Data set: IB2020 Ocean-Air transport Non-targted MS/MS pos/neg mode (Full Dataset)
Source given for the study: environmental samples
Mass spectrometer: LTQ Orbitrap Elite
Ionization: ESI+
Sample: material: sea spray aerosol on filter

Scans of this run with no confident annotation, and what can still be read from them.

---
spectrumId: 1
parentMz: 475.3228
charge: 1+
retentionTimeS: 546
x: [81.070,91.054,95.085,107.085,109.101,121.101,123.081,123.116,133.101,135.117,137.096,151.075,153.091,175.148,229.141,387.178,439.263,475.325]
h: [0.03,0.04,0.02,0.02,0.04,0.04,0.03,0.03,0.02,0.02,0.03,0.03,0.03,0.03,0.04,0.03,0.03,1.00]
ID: Tentatively CCCCCCCCCOCCOCCOCCOCCOCCOCCOCCO (C23H48O8, [M+Na]+). Another ion of the same compound would help confirm this.

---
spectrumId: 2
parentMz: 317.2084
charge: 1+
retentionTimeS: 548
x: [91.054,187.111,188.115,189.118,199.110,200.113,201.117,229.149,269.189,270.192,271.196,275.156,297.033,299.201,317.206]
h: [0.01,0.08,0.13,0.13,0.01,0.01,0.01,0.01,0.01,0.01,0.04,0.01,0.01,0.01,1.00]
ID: The ion is C18H30NaO3+. Another ion of the same compound would help confirm this.

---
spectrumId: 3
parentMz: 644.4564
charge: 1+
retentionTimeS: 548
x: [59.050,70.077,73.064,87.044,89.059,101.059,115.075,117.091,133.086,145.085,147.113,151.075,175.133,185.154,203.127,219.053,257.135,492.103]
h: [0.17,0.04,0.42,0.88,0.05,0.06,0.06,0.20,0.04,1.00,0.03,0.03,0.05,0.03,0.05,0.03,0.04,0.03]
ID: Fragments: 145.085 C7H13O3+, 87.044 C4H7O2+. Ion C31H66NO12+, likely [M+NH4]+ of C31H62O12; structure open.

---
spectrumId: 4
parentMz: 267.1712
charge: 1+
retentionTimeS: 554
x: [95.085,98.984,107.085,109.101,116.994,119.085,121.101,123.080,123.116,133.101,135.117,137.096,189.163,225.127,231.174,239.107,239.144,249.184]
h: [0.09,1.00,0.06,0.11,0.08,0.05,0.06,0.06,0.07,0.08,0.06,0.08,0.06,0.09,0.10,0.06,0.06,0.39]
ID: Fragments with one fitting formula: 137.096 C9H13O+, 133.101 C10H13+, 123.116 C9H15+, 123.080 C8H11O+, 121.101 C9H13+, 109.101 C8H13+, 107.085 C8H11+, 95.085 C7H11+. No confident formula. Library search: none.

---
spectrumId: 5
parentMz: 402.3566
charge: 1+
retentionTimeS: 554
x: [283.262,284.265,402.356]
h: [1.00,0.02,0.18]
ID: Tentatively 2-hexadecanoyloxyethyl-bis(2-hydroxyethyl)-methylazanium, CCCCCCCCCCCCCCCC(=O)OCC[N+](C)(CCO)CCO or a related isomer (C23H48NO4, [M]+). This scan alone may not settle the call.
Structure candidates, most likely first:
2-hexadecanoyloxyethyl-bis(2-hydroxyethyl)-methylazanium, CCCCCCCCCCCCCCCC(=O)OCC[N+](C)(CCO)CCO as [M]+ (0.64)
2-[2-[2-(methylamino)ethoxy]ethoxy]ethyl hexadecanoate, CCCCCCCCCCCCCCCC(=O)OCCOCCOCCNC as [M+H]+ (0.03)
not listed (0.33)

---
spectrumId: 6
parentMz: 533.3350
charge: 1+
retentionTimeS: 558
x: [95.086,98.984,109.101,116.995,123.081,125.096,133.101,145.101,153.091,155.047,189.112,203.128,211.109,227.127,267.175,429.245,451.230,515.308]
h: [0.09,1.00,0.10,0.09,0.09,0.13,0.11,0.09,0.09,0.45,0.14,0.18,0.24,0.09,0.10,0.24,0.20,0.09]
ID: Peaks explained: 211.109 C8H20O4P+, 155.047 C4H12O4P+, 98.984 H4O4P+. Tentative composition C24H55O8P2+.

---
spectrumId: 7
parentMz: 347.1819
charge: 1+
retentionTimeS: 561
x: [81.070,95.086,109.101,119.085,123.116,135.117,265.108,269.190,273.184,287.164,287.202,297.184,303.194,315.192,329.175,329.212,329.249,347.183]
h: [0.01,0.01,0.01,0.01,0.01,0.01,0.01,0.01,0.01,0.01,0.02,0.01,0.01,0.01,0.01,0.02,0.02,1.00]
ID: Fragment formulas: 287.164 C18H23O3+, 273.184 C18H25O2+, 135.117 C10H15+, 123.116 C9H15+, 109.101 C8H13+, 95.086 C7H11+. Ion C18H28NaO5+, likely [M+Na]+ of C18H28O5; structure open.
Structure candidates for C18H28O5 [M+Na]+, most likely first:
Hymeglusin, CC(=CC(=O)O)C=C(C)CC(C)CCCCC1OC(=O)C1CO (0.23)
not listed (0.77)

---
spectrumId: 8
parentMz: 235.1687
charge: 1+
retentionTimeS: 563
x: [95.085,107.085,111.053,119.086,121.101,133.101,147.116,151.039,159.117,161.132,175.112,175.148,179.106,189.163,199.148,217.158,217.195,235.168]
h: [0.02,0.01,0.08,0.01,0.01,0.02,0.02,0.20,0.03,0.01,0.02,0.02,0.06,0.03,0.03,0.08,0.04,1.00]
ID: Losses from the precursor: H2O to 217.158, 2 H2O to 199.148, CH2O2 to 189.163, C4H8 to 179.106. Peaks explained: 217.158 C15H21O+, 199.148 C15H19+, 189.163 C14H21+, 179.106 C11H15O2+, 175.148 C13H19+, 159.117 C12H15+. Ion C15H23O2+, likely [M+H]+ of C15H22O2; structure open.

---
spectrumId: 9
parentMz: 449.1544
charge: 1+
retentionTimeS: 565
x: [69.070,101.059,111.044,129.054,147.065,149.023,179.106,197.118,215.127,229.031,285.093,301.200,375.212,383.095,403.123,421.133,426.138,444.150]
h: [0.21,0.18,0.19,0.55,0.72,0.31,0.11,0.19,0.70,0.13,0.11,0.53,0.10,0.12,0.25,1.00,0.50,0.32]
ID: Fragments with one fitting formula: 147.065 C6H11O4+, 129.054 C6H9O3+, 111.044 C6H7O2+, 101.059 C5H9O2+, 69.070 C5H9+. No confident formula. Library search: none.

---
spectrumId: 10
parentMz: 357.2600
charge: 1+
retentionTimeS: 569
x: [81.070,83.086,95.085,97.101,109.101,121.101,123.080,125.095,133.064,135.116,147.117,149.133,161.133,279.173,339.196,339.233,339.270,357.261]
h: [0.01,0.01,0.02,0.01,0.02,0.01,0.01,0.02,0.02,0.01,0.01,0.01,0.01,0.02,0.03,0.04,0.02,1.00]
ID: The ion is C18H38NaO5+. Another ion of the same compound would help confirm this.

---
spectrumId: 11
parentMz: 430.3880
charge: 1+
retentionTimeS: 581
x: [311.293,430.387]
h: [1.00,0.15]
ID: Tentative composition C25H52NO4+. This scan alone may not settle the call.

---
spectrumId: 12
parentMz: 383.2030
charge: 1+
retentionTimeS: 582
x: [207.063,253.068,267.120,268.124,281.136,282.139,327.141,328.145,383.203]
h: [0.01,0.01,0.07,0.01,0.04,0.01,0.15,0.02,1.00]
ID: Losses from the precursor: C4H8 to 327.141. Peaks explained: 327.141 C14H24NaO7+, 281.136 C13H22NaO5+, 267.120 C12H20NaO5+. [M+Na]+ of C18H32O7, probably Tributyl citrate, CCCCOC(=O)CC(O)(CC(=O)OCCCC)C(=O)OCCCC.
Structure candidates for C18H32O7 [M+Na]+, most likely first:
Tributyl citrate, CCCCOC(=O)CC(O)(CC(=O)OCCCC)C(=O)OCCCC (0.86)
tris(2-methylpropyl) 2-hydroxypropane-1,2,3-tricarboxylate, CC(C)COC(=O)CC(O)(CC(=O)OCC(C)C)C(=O)OCC(C)C (0.06)
not listed (0.08)

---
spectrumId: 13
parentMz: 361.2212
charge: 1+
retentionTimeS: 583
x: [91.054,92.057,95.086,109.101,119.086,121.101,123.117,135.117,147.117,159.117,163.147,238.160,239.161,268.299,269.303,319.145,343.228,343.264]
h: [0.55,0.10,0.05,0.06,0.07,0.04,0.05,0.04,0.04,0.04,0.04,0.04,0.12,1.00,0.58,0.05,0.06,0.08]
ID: The ion is C18H33O7+. This scan alone may not settle the call.

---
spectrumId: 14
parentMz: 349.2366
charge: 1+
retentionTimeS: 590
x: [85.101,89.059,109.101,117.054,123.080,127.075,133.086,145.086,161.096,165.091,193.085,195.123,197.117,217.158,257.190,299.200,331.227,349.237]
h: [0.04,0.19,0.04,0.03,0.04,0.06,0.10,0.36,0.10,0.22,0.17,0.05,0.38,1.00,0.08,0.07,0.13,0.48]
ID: Losses from the precursor: H2O to 331.227. Main product ions: 217.158 C15H21O+, 197.117 C11H17O3+, 193.085 C11H13O3+, 165.091 C10H13O2+, 161.096 C11H13O+, 145.086 C7H13O3+. Tentatively COC(=O)CC1(C)CCC2(O1)C(C)=CC(=O)C1C(C)(C)CCCC12C (C21H32O4, [M+H]+). Class: Prenol lipids.
Structure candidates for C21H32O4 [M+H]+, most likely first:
COC(=O)CC1(C)CCC2(O1)C(C)=CC(=O)C1C(C)(C)CCCC12C (0.59)
not listed (0.41)

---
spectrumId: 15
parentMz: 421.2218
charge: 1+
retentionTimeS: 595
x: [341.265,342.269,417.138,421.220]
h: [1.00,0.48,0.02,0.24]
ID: Losses from the precursor: SO3 to 341.265. Ion C18H38NaO7S+, likely [M+Na]+ of C18H38O7S; structure open. Class: Organic sulfuric acids and derivatives.
Structure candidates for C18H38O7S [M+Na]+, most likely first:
2-[2-(2-dodecoxyethoxy)ethoxy]ethyl hydrogen sulfate, CCCCCCCCCCCCOCCOCCOCCOS(=O)(=O)O (0.47)
9,10,18-trihydroxyoctadecan-8-yl hydrogen sulfate, CCCCCCCC(OS(=O)(=O)O)C(O)C(O)CCCCCCCCO (0.04)
CC(C)CC(C)CC(CC(C)C)OCCOCCOCCOS(=O)(=O)O (in silico) (0.04)
not listed (0.45)

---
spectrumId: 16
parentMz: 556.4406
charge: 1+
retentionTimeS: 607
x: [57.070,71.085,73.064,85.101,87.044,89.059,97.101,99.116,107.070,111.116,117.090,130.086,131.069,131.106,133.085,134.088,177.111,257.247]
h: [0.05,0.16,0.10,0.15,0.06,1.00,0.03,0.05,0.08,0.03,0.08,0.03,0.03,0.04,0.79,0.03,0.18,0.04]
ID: Main product ions: 177.111 C8H17O4+, 133.085 C6H13O3+, 89.059 C4H9O2+, 71.085 C5H11+. Tentatively Octaethylene glycol monododecyl ether, CCCCCCCCCCCCOCCOCCOCCOCCOCCOCCOCCOCCO or a related isomer (C28H58O9, [M+NH4]+).
Structure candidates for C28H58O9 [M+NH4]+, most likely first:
Octaethylene glycol monododecyl ether, CCCCCCCCCCCCOCCOCCOCCOCCOCCOCCOCCOCCO (0.56)
not listed (0.44)

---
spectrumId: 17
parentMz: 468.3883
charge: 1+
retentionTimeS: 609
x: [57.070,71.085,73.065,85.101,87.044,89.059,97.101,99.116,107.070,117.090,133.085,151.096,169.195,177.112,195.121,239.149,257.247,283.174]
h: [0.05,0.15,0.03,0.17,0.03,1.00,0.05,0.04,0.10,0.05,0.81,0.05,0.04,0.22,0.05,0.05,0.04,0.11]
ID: Assigned ions: 283.174 C12H27O7+, 107.070 C4H11O3+, 85.101 C6H13+, 71.085 C5H11+. Ion C24H54NO7+, likely [M+NH4]+ of C24H50O7; structure open.
Structure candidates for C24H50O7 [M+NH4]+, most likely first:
Hexaethylene glycol monododecyl ether, CCCCCCCCCCCCOCCOCCOCCOCCOCCOCCO (0.38)
CCCCCCCCCCC(C)OCCOCCOCCOCCOCCOCCO (in silico) (0.05)
not listed (0.57)

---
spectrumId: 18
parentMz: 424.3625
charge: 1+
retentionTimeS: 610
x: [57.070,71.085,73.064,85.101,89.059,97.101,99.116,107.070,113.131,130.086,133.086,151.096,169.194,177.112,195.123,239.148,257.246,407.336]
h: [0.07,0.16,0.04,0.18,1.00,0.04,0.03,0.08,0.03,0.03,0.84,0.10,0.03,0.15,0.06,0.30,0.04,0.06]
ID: Fragments: 239.148 C10H23O6+, 151.096 C6H15O4+, 107.070 C4H11O3+, 85.101 C6H13+, 71.085 C5H11+, 57.070 C4H9+. [M+NH4]+ of C22H46O6; probably Laureth-5, CCCCCCCCCCCCOCCOCCOCCOCCOCCO or a near isomer.
Structure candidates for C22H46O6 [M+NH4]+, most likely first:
Laureth-5, CCCCCCCCCCCCOCCOCCOCCOCCOCCO (0.81)
not listed (0.19)

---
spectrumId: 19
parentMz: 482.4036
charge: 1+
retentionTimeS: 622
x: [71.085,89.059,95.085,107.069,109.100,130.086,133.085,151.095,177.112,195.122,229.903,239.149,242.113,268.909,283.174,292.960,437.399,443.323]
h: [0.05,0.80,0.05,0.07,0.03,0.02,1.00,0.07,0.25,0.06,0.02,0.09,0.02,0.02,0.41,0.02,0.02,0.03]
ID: Assigned ions: 283.174 C12H27O7+, 195.122 C8H19O5+, 151.095 C6H15O4+, 107.069 C4H11O3+, 95.085 C7H11+, 71.085 C5H11+. Ion C25H56NO7+, likely [M+NH4]+ of C25H52O7; structure open.
Structure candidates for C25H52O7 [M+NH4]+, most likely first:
CCCCCCCCCCCCCOCCOCCOCCOCCOCCOCCO (0.27)
CCCCCCCCCCCC(C)OCCOCCOCCOCCOCCOCCO (in silico) (0.08)
not listed (0.65)

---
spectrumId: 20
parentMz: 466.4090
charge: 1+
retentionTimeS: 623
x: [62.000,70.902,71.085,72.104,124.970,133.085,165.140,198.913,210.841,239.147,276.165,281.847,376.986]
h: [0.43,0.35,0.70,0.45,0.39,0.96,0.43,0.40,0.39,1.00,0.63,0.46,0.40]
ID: Tentative composition C25H56NO6+. This scan alone may not settle the call.

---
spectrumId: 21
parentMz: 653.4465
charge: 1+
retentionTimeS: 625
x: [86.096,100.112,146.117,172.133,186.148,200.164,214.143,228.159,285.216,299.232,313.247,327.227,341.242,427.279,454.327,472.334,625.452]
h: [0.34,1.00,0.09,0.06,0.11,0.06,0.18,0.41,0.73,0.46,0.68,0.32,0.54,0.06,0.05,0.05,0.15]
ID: Losses from the precursor: CO to 625.452. Fragment formulas: 285.216 C15H29N2O3+, 100.112 C6H14N+. Tentatively Sporidesmolide II, CCC(C)C1N=C(O)C(C(C)C)OC(=O)C(CC(C)C)N(C)C(=O)C(C(C)C)N=C(O)C(C(C)C)OC(=O)C(CC(C)C)N=C1O or a related isomer (C34H60N4O8, [M+H]+).
Structure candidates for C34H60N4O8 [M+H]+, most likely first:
Sporidesmolide II, CCC(C)C1N=C(O)C(C(C)C)OC(=O)C(CC(C)C)N(C)C(=O)C(C(C)C)N=C(O)C(C(C)C)OC(=O)C(CC(C)C)N=C1O (0.41)
CC(C)CC1NC(=O)C(C(C)C)NC(=O)C(C(C)C)OC(=O)C(CC(C)C)N(C)C(=O)C(C(C)C)NC(=O)C(CC(C)C)OC1=O (0.10)
not listed (0.49)

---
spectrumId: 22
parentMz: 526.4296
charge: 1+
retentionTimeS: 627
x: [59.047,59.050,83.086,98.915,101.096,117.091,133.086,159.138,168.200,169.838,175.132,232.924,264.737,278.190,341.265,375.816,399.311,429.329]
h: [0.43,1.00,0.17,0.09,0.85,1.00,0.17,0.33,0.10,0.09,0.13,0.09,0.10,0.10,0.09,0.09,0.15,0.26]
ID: Ion C27H60NO8+, likely [M+NH4]+ of C27H56O8; structure open. Class: Organooxygen compounds. This scan alone may not settle the call.

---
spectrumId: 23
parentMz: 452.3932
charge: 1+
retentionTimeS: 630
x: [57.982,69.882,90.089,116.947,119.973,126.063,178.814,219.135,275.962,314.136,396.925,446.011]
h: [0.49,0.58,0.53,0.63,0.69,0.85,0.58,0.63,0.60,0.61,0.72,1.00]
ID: The ion is C24H54NO6+. This scan alone may not settle the call.

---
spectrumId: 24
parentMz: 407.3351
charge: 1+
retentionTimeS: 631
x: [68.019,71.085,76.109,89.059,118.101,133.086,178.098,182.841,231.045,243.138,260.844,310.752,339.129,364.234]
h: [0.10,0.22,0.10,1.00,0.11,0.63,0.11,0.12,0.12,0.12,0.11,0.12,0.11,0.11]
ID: [M+H]+ of C22H46O6; probably Laureth-5, CCCCCCCCCCCCOCCOCCOCCOCCOCCO or a near isomer.
Structure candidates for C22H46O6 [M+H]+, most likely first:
Laureth-5, CCCCCCCCCCCCOCCOCCOCCOCCOCCO (0.31)
CCCCCCCOCCOCCOCCOCCOCCOCCCCC (0.11)
CCCCCCCCCC(C)COCCOCCOCCOCCOCCO (0.04)
CCCCCCCCC(C)CCOCCOCCOCCOCCOCCO (0.03)
CCCCCCCC(C)CCCOCCOCCOCCOCCOCCO (0.03)
not listed (0.48)

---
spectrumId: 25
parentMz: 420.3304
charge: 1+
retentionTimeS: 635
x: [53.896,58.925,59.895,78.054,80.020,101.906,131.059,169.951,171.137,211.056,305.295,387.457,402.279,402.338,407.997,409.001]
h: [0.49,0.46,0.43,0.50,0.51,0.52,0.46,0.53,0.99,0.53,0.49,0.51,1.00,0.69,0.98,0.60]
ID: The ion is C22H46NO6+. This scan alone may not settle the call.
